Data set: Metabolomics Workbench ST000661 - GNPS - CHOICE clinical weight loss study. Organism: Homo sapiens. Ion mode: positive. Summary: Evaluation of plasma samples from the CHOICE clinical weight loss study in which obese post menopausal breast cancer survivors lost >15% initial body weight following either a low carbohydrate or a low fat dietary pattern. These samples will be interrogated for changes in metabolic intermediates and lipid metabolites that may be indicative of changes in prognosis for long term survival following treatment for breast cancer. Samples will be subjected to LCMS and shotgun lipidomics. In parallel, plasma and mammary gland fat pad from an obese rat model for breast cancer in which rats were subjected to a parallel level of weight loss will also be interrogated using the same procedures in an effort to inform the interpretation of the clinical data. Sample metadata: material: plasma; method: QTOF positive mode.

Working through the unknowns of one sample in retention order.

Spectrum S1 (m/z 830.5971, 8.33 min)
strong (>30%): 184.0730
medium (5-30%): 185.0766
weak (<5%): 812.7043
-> Tentative composition C47H86NNaO7P+. This ion alone may not settle the call. Estimated probability 0.53.

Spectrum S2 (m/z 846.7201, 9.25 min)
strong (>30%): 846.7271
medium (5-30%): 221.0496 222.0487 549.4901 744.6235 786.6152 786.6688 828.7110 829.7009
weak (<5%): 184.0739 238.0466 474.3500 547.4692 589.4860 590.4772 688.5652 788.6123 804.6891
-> Neutral losses: H2O to 828.7110.

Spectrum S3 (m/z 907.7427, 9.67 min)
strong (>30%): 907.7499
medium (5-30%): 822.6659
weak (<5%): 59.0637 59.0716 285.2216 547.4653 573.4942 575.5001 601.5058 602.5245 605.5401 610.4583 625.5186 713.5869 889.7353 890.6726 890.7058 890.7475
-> Tentative composition C57H99N2O6+. This ion alone may not settle the call. Estimated probability 0.57.
Assigned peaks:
- 285.2216: C20H29O+
- 547.4653: C37H59N2O+
- 575.5001: C32H67N2O6+
- 601.5058: C38H67NO4+•
- 605.5401: C41H69N2O+
- 713.5869: C44H77N2O5+
- 889.7353: C57H97N2O5+ loss of H2O
- 907.7499: C57H99N2O6+ (precursor)

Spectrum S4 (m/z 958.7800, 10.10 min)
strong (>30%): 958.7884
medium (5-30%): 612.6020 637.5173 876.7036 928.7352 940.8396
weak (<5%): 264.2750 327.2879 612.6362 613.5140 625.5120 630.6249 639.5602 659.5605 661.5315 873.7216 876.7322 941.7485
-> Tentative composition C62H104NO6+. This scan alone may not settle the call. Estimated probability 0.82.
Assigned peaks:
- 327.2879: C20H39O3+
- 637.5173: C42H69O4+
- 659.5605: C42H75O5+
- 661.5315: C40H71NO6+•
- 876.7036: C60H92O4+•
- 876.7322: C61H96O3+•
- 928.7352: C60H98NO6+ loss of C2H6
- 958.7884: C62H104NO6+ (precursor)

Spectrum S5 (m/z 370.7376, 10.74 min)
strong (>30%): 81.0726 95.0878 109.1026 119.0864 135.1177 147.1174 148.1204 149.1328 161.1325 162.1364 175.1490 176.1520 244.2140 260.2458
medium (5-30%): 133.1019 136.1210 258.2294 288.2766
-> Low-mass fragments fit 161.1325 C12H17+, 149.1328 C11H17+, 147.1174 C11H15+, 135.1177 C10H15+, 133.1019 C10H13+, 119.0864 C9H11+.

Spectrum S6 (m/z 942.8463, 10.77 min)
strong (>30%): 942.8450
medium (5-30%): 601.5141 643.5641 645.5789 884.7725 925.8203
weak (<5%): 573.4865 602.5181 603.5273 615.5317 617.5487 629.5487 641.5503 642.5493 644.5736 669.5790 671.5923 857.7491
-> Ion formula C60H112NO6+; adduct and structure open. Class: Glycerolipids. Estimated probability 0.99.
Assigned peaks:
- 573.4865: C37H65O4+
- 617.5487: C40H73O4+
- 629.5487: C41H73O4+
- 641.5503: C42H73O4+
- 642.5493: C41H72NO4+
- 643.5641: C42H75O4+
- 645.5789: C42H77O4+
- 669.5790: C44H77O4+
- 884.7725: C56H102NO6+ loss of C4H10
- 925.8203: C60H109O6+ loss of NH3
- 942.8450: C60H112NO6+ (precursor)

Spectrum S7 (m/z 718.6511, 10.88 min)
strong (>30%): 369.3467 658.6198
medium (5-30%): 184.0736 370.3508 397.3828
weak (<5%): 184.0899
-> Tentative composition C49H84NO2+. This scan alone may not settle the call. Some main peaks are unassigned, so the spectrum may be mixed.

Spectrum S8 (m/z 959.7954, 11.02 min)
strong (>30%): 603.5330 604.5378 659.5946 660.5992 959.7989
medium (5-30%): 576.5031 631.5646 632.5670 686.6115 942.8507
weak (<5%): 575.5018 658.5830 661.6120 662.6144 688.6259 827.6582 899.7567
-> Tentative composition C61H108NaO6+. This ion alone may not settle the call. Estimated probability 0.58.

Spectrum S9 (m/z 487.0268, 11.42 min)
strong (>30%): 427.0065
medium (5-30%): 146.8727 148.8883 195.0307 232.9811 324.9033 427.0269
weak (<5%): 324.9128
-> Neutral losses: C2H4O2 to 427.0065. Ranked ion formulas (unconfirmed): C12H17N4O13P2+, score 0.15.

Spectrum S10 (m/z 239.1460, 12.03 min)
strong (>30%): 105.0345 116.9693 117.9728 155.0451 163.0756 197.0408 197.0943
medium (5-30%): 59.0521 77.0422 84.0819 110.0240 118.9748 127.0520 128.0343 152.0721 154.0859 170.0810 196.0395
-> No annotation.

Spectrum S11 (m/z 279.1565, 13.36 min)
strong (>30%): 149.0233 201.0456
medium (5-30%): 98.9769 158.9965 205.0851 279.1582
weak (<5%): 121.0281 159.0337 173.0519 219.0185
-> Reads as calcium adduct ion (CaC10H27N2O4+). Estimated probability 0.73.

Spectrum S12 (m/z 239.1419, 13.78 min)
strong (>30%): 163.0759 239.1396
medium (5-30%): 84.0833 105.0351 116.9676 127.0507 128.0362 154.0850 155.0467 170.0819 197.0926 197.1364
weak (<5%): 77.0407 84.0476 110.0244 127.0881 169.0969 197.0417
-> No confident match or formula.
